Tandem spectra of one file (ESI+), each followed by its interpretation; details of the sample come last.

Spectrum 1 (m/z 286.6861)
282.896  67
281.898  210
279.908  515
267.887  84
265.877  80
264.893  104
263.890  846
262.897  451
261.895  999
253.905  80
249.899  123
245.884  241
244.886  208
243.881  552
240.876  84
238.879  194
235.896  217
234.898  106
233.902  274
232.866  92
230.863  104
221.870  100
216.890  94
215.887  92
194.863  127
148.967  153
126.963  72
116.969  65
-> Likely inorganic or metal-containing ion. This scan alone may not settle the call. Observed at 7.0 min.

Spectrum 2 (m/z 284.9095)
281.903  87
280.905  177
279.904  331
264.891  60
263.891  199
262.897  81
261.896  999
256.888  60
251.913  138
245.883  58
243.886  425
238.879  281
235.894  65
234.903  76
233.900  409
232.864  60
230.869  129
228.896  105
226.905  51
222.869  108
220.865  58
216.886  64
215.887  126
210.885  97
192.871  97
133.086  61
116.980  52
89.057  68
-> Likely inorganic or metal-containing ion. This scan alone may not settle the call. Observed at 7.1 min.

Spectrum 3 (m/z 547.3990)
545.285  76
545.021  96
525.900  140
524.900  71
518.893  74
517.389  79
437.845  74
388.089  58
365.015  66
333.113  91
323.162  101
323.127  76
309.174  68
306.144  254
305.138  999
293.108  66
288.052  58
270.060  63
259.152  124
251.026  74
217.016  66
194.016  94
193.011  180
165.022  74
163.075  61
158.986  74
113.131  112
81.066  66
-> C33H55O6+; most likely C33H54O6 as [M+H]+. No structure assigned. Likely class: Benzene and substituted derivatives. Observed at 7.2 min.
Ranked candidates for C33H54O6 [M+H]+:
Tris(2-ethylhexyl)trimellitate, CCCCC(CC)COC(=O)c1ccc(C(=O)OCC(CC)CCCC)c(C(=O)OCC(CC)CCCC)c1, p=0.30
trioctyl benzene-1,2,4-tricarboxylate, CCCCCCCCOC(=O)c1ccc(C(=O)OCCCCCCCC)c(C(=O)OCCCCCCCC)c1, p=0.15
something else, p=0.55
Fragment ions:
517.389 C32H53O5+
305.138 C17H21O5+
259.152 C13H23O5+
193.011 C9H5O5+
163.075 C10H11O2+
113.131 C8H17+

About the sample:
MS platform: maXis
Run type: blank
Dataset: DrugMetabolism
Accession: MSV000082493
